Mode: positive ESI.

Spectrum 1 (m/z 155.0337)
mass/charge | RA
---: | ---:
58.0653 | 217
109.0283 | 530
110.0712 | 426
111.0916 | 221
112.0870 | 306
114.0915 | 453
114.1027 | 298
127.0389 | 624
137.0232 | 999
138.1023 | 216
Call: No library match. No formula scored well. Losses from the precursor: H2O to 137.0232, CO to 127.0389, CH2O2 to 109.0283. Low-mass fragments fit 127.0389 C6H7O3+, 109.0283 C6H5O2+. Retention time: 10.9 min.

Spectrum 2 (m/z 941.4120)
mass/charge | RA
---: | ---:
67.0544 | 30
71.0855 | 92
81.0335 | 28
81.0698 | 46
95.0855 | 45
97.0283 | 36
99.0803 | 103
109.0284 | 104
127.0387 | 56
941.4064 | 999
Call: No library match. No formula scored well. Low-mass fragments fit 127.0387 C6H7O3+, 109.0284 C6H5O2+, 99.0803 C6H11O+, 97.0283 C5H5O2+, 95.0855 C7H11+, 81.0698 C6H9+, 81.0335 C5H5O+, 71.0855 C5H11+, 67.0544 C5H7+. Retention time: 9.1 min.

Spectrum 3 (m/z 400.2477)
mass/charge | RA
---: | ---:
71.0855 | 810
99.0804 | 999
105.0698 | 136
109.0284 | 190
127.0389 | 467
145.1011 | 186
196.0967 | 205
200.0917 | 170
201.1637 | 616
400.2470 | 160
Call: Ion C24H34NO4+, likely [M+H]+ of C24H33NO4; structure open. Confidence 0.88. Retention time: 9.1 min.
Peaks:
400.2470: precursor
201.1637: C15H21+
200.0917: C9H14NO4+
196.0967: C10H14NO3+
145.1011: C11H13+
127.0389: C6H7O3+
109.0284: C6H5O2+
105.0698: C8H9+
99.0804: C6H11O+
71.0855: C5H11+
Ranked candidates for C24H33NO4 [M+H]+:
CC=CC=CC1C=CC2CC(C)CCC2C1(C)C(=O)C1C(=O)NC(C(C)O)C1=O: 29%
CC=CC=CC1C=CC2CC(C)CCC2C1(C)C(O)=C1C(=O)C(CO)N(C)C1=O: 20%
not listed: 51%

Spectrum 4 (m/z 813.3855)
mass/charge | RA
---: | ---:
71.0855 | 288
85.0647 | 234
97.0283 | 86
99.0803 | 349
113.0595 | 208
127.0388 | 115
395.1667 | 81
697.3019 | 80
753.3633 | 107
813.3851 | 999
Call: Ion C38H62NaO17+, likely [M+Na]+ of C38H62O17; structure open. Confidence 0.74. Retention time: 6.7 min.
Peaks:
813.3851: precursor
753.3633: C36H58NaO15+ loss of C2H4O2
697.3019: C32H50NaO15+
395.1667: C18H28NaO8+
127.0388: C6H7O3+
113.0595: C6H9O2+
99.0803: C6H11O+
97.0283: C5H5O2+
85.0647: C5H9O+
71.0855: C5H11+

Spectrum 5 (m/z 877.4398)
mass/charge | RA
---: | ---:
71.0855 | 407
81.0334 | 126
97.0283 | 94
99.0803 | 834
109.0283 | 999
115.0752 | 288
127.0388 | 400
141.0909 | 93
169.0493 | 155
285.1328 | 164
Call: Best ion formula, uncertain: C42H69O19+. Confidence 0.67. Retention time: 7.7 min.
Peaks:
285.1328: C14H21O6+
169.0493: C8H9O4+
141.0909: C8H13O2+
127.0388: C6H7O3+
115.0752: C6H11O2+
109.0283: C6H5O2+
99.0803: C6H11O+
97.0283: C5H5O2+
81.0334: C5H5O+
71.0855: C5H11+

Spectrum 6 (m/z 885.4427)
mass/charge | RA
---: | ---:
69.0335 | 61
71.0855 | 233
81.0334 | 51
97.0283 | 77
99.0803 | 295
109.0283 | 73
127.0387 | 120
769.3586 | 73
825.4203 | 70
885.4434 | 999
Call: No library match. No formula scored well. Losses from the precursor: C2H4O2 to 825.4203. Low-mass fragments fit 127.0387 C6H7O3+, 109.0283 C6H5O2+, 99.0803 C6H11O+, 97.0283 C5H5O2+, 81.0334 C5H5O+, 71.0855 C5H11+, 69.0335 C4H5O+. Retention time: 7.9 min.

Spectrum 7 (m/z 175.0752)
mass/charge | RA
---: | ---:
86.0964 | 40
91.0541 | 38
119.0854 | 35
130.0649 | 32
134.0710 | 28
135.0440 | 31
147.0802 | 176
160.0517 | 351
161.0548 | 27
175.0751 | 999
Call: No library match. No formula scored well. Losses from the precursor: CO to 147.0802. Low-mass fragments fit 134.0710 C7H8N3+, 130.0649 C9H8N+, 119.0854 C9H11+, 91.0541 C7H7+, 86.0964 C5H12N+. Retention time: 7.6 min.

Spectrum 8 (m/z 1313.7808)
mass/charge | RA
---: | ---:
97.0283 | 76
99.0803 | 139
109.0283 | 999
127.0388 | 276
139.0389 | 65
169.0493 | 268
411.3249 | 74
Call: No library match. No formula scored well. Low-mass fragments fit 169.0493 C8H9O4+, 139.0389 C7H7O3+, 127.0388 C6H7O3+, 109.0283 C6H5O2+, 99.0803 C6H11O+, 97.0283 C5H5O2+. Retention time: 8.9 min.

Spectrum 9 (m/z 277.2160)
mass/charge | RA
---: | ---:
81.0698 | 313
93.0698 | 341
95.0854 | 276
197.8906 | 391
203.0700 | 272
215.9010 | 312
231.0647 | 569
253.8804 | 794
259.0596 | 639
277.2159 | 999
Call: Composition C18H29O2+; not identified further. Confidence 0.99. Retention time: 12.3 min.
Peaks:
277.2159: precursor
95.0854: C7H11+
93.0698: C7H9+
81.0698: C6H9+

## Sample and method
Sample origin: Alternaria
Acquired on: Q Exactive
This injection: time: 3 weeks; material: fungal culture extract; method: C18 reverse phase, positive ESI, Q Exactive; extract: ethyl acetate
Dataset: Chemical and Genetic Fungal Diversity
